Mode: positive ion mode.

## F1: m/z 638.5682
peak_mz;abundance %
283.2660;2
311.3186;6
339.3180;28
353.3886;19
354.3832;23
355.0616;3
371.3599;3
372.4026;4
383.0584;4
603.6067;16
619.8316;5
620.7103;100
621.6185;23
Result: Ion formula probably C39H76NO5+. A better scan would help confirm this. Some main peaks are unassigned, so the spectrum may be mixed. tR 62.4 min.

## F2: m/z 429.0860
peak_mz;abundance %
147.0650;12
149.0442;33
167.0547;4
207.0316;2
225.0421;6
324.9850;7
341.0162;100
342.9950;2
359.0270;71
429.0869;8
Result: Likely siloxane background ion. Estimated probability 0.95. tR 62.4 min.

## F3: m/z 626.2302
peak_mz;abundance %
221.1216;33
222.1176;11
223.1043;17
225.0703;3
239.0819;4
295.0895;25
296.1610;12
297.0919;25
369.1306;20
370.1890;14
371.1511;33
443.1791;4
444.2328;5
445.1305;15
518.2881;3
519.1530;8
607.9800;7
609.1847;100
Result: Likely siloxane background ion. A better scan would help confirm this. Estimated probability 0.93. tR 62.5 min.

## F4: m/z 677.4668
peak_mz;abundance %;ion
383.1391;5;C22H24O4P+
439.2013;15;C26H32O4P+
495.2631;2;
509.2791;23;C31H42O4P+ (C12H24 lost)
565.3418;100;C35H50O4P+ (C8H16 lost)
621.4041;19;C39H58O4P+ (C4H8 lost)
Result: Ion formula probably C43H66O4P+. Estimated probability 0.52. tR 62.5 min.

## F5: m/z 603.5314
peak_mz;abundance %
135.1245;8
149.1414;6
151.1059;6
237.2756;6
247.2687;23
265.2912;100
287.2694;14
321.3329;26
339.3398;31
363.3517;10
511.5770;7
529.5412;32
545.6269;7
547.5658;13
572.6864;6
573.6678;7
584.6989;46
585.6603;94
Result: Ion formula probably C39H71O4+. tR 62.6 min.

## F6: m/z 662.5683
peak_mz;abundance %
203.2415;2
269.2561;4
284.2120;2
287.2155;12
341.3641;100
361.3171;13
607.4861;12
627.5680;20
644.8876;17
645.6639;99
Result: The ion is C41H76NO5+. A better scan would help confirm this. Some main peaks are unassigned, so the spectrum may be mixed. tR 62.6 min.

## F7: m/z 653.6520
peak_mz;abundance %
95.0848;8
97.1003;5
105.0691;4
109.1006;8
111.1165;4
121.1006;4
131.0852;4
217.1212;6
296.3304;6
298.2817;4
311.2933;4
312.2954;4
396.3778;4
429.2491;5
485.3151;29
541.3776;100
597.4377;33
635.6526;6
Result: Small ions: 109.1006 C8H13+, 95.0848 C7H11+. tR 62.7 min.

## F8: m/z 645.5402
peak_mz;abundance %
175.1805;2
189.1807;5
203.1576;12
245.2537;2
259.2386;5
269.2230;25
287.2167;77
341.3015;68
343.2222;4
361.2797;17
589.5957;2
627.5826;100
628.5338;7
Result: Ion formula probably C41H73O5+. A better scan would help confirm this. Some main peaks are unassigned, so the spectrum may be mixed. tR 62.8 min.

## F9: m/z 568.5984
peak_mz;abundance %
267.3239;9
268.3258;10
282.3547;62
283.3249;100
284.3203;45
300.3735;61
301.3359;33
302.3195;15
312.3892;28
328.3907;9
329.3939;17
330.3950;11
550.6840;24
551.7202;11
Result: Ion formula probably C37H78NO2+. A better scan would help confirm this. tR 62.9 min.

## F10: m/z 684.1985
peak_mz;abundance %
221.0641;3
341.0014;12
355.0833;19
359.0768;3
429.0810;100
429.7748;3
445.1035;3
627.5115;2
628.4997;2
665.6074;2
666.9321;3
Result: Likely siloxane background ion. A better scan would help confirm this. Estimated probability 0.93. tR 62.9 min.

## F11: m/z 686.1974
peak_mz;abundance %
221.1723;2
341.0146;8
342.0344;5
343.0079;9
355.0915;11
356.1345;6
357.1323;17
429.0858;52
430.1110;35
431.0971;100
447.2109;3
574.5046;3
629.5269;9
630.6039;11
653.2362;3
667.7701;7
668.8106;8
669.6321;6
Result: Likely siloxane background ion. A better scan would help confirm this. Estimated probability 0.93. tR 63.0 min.

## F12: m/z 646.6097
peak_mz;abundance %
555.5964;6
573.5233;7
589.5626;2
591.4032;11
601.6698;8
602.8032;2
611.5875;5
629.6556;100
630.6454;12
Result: Likely inorganic or metal-containing ion. Estimated probability 0.65. tR 63.2 min.

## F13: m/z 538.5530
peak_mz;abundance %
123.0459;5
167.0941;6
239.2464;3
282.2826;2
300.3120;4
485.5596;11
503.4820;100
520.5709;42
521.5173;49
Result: The ion is C35H72NO2+. A better scan would help confirm this. Some main peaks are unassigned, so the spectrum may be mixed. tR 63.3 min.

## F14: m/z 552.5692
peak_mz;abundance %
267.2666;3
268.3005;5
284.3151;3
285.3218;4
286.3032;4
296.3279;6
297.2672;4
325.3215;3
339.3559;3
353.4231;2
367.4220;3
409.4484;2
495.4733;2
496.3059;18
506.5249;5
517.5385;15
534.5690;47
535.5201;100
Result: Ion formula probably C36H74NO2+. A better scan would help confirm this. tR 63.3 min.

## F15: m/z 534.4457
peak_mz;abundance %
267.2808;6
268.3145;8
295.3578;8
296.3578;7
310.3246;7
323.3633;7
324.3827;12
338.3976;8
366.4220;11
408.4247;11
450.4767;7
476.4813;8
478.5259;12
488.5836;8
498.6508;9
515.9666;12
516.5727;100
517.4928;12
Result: The ion is C33H60NO4+. A better scan would help confirm this. tR 63.3 min.

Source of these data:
Organism or sample type: Homo sapiens
Instrument: LTQ Orbitrap Velos
Preparation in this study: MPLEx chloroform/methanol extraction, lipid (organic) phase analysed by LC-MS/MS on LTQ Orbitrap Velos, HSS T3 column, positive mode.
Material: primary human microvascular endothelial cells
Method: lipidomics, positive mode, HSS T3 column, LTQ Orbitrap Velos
Time: 48 h
Treatment: icMERS-CoV infection
Extract: MPLEx chloroform phase (lipids)
Dataset: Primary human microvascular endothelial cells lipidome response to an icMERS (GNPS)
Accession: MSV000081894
